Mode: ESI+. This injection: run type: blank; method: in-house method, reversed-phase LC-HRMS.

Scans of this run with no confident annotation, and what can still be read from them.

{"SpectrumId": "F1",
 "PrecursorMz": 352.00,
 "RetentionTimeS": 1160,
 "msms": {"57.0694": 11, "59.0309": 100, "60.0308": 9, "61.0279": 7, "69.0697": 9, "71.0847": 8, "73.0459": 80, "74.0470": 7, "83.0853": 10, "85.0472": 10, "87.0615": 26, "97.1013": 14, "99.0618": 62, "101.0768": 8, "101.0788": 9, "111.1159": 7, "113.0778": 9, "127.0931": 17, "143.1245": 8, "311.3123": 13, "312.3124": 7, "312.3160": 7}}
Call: Fragments with one fitting formula: 97.1013 C7H13+, 83.0853 C6H11+, 69.0697 C5H9+.

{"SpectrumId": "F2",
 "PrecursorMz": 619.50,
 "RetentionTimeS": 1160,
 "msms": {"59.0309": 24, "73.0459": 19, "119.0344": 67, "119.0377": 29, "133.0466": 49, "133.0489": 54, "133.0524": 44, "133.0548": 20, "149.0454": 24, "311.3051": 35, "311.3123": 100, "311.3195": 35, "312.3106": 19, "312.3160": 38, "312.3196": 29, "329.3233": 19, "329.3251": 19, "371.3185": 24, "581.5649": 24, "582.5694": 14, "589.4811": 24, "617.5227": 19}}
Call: Fragments with one fitting formula: 149.0454 C6H5N4O+, 119.0344 C4H7O4+.

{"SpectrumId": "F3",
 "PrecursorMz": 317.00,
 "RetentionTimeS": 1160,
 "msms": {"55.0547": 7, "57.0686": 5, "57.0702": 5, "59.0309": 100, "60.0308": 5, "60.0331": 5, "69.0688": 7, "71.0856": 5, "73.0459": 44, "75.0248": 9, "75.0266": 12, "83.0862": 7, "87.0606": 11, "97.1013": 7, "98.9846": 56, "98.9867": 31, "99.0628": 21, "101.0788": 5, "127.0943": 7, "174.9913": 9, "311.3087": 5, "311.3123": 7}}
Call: Fragments with one fitting formula: 97.1013 C7H13+, 55.0547 C4H7+.

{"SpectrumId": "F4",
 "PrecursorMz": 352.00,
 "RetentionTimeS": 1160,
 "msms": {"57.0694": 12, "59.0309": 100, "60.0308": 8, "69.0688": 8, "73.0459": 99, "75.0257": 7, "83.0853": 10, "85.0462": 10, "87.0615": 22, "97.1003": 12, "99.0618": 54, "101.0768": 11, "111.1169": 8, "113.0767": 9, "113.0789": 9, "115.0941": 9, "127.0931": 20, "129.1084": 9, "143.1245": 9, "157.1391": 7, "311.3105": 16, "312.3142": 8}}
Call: Fragments with one fitting formula: 111.1169 C8H15+, 83.0853 C6H11+.

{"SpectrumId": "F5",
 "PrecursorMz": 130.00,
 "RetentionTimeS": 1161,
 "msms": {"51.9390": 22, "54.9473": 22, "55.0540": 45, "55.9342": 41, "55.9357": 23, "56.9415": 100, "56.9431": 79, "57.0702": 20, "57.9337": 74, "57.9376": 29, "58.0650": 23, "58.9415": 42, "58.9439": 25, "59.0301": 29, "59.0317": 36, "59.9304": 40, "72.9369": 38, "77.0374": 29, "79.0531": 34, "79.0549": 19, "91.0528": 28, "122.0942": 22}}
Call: No confident match or formula.

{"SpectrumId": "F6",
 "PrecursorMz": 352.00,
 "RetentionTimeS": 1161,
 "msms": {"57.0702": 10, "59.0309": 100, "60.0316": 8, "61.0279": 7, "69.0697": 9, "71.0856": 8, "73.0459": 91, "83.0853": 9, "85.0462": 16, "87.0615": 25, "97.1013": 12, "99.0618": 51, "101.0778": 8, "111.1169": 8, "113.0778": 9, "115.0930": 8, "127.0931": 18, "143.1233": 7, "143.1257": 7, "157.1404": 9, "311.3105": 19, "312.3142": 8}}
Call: Fragments with one fitting formula: 111.1169 C8H15+, 97.1013 C7H13+, 83.0853 C6H11+, 71.0856 C5H11+, 69.0697 C5H9+, 57.0702 C4H9+.

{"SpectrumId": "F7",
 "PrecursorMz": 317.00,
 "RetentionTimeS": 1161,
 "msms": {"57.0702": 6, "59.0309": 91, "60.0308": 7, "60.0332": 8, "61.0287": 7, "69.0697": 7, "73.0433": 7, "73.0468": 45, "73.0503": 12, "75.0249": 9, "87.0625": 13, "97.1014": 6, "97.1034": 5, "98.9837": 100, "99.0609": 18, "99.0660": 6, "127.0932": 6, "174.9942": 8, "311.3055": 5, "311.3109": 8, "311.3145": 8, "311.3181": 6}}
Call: Fragments with one fitting formula: 97.1014 C7H13+, 69.0697 C5H9+, 61.0287 C2H5O2+, 57.0702 C4H9+.

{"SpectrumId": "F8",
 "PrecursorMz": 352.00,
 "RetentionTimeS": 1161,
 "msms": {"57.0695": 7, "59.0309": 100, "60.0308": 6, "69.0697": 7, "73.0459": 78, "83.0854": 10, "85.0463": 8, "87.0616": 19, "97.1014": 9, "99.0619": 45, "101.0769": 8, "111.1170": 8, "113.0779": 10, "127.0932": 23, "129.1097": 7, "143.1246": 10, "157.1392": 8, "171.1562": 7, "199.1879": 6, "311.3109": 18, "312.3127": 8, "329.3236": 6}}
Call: Fragments with one fitting formula: 111.1170 C8H15+, 97.1014 C7H13+, 83.0854 C6H11+, 69.0697 C5H9+, 57.0695 C4H9+.

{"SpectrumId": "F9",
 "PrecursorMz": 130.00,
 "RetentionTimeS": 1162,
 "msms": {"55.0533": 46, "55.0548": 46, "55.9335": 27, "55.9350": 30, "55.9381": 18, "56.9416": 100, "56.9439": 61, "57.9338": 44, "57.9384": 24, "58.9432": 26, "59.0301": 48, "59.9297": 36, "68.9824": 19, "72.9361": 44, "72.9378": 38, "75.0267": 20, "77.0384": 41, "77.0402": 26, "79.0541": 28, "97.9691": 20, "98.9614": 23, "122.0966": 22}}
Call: No confident match or formula.

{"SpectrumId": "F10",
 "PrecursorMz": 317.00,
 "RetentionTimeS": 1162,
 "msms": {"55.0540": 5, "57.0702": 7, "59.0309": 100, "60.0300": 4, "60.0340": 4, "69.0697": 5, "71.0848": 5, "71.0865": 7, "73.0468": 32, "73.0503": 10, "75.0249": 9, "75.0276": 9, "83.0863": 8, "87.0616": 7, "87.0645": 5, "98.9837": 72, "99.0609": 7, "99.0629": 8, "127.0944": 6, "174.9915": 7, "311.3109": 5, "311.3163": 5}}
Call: Fragments with one fitting formula: 69.0697 C5H9+, 57.0702 C4H9+.

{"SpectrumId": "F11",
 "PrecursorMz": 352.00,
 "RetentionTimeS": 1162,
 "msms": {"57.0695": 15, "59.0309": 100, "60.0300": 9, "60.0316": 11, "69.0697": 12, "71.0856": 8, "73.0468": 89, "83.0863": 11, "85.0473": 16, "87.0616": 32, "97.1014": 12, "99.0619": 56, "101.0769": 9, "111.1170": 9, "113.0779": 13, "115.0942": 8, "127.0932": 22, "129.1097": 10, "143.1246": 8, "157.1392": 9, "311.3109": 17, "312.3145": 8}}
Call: Fragments with one fitting formula: 111.1170 C8H15+, 97.1014 C7H13+, 71.0856 C5H11+, 69.0697 C5H9+, 57.0695 C4H9+.

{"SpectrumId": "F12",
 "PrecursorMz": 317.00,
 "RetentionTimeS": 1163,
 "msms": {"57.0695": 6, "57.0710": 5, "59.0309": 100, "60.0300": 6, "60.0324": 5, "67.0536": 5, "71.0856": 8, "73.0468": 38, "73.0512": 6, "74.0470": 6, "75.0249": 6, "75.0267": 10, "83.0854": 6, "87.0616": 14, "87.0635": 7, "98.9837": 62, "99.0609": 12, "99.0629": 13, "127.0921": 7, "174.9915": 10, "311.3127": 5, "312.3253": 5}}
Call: Fragments with one fitting formula: 83.0854 C6H11+, 71.0856 C5H11+, 57.0695 C4H9+.

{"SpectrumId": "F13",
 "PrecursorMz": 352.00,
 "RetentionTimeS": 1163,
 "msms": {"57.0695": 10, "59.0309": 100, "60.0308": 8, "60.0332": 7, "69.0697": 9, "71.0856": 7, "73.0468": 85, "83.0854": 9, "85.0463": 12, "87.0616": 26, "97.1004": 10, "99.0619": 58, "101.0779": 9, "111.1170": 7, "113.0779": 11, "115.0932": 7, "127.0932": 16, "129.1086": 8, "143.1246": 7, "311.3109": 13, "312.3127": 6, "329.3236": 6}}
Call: Fragments with one fitting formula: 111.1170 C8H15+, 83.0854 C6H11+, 71.0856 C5H11+, 69.0697 C5H9+, 57.0695 C4H9+.

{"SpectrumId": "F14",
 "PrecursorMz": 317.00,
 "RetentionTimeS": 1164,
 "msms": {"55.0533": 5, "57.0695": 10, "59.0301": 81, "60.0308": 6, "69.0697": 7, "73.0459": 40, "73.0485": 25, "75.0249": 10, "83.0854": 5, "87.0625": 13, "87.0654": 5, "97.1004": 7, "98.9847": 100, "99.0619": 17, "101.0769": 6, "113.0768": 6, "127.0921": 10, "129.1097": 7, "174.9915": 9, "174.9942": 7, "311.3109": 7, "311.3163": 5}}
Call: Fragments with one fitting formula: 69.0697 C5H9+, 57.0695 C4H9+.

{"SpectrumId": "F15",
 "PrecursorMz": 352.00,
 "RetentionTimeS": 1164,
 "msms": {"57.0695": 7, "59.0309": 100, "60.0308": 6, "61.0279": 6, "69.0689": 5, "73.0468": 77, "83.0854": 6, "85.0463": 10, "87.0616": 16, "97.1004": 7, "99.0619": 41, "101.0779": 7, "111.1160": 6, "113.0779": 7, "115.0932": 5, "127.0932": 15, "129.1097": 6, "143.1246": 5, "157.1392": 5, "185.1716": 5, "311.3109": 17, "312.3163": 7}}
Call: Fragments with one fitting formula: 83.0854 C6H11+, 57.0695 C4H9+.

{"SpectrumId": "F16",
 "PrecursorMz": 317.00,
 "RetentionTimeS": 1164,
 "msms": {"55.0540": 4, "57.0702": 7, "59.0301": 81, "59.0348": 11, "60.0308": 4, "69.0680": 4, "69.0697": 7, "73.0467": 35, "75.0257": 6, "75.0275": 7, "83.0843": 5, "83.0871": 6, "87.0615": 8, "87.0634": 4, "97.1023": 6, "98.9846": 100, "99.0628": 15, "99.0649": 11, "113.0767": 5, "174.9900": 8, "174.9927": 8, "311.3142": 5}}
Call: Fragments with one fitting formula: 69.0697 C5H9+, 57.0702 C4H9+.

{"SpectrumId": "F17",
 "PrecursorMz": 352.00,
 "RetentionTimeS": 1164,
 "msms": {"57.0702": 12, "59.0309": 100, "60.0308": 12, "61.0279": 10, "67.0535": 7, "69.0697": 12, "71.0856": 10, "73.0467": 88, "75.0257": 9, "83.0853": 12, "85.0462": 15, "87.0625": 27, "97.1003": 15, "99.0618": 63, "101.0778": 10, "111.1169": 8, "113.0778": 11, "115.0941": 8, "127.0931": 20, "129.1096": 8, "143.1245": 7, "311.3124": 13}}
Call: Fragments with one fitting formula: 111.1169 C8H15+, 83.0853 C6H11+, 71.0856 C5H11+, 69.0697 C5H9+, 57.0702 C4H9+.

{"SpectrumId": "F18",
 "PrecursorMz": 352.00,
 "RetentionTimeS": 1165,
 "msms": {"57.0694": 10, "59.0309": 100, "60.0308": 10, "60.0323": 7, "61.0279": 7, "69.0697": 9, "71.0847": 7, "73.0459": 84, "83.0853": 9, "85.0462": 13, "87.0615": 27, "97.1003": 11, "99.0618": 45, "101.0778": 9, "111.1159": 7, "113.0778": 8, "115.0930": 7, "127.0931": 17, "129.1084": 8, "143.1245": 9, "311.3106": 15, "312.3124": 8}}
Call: Fragments with one fitting formula: 83.0853 C6H11+, 69.0697 C5H9+.

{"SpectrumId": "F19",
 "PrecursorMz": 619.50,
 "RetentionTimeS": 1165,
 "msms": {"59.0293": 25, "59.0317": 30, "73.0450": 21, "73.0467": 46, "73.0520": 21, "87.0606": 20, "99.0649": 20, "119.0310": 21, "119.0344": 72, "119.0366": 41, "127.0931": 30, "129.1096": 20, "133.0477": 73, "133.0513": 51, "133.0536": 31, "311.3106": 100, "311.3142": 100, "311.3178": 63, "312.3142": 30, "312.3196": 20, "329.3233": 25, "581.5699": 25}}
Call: Fragments with one fitting formula: 133.0513 C6H5N4+, 119.0344 C4H7O4+.

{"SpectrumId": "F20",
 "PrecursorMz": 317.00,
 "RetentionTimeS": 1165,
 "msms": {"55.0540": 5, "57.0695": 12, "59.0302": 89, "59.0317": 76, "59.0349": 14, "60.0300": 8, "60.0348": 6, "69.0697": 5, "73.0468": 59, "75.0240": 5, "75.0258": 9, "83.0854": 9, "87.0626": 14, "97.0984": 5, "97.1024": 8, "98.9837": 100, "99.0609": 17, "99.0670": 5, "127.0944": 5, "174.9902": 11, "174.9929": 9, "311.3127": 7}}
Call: Fragments with one fitting formula: 99.0670 C3H7N4+, 83.0854 C6H11+, 57.0695 C4H9+.

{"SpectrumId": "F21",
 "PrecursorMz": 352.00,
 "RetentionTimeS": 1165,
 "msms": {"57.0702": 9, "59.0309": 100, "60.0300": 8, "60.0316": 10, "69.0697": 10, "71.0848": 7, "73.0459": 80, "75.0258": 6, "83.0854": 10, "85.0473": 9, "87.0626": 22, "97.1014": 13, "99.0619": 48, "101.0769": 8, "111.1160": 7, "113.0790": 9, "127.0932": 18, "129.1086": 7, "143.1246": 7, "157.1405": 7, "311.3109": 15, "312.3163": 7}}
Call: Fragments with one fitting formula: 97.1014 C7H13+, 83.0854 C6H11+, 69.0697 C5H9+, 57.0702 C4H9+.

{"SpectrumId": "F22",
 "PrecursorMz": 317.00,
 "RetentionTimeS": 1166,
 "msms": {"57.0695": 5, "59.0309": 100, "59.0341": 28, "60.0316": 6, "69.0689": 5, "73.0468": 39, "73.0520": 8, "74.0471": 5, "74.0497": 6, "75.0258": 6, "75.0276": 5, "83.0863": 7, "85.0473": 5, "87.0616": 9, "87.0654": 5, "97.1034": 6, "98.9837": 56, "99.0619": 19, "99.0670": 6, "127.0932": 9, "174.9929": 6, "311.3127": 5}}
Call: Fragments with one fitting formula: 99.0670 C3H7N4+, 57.0695 C4H9+.
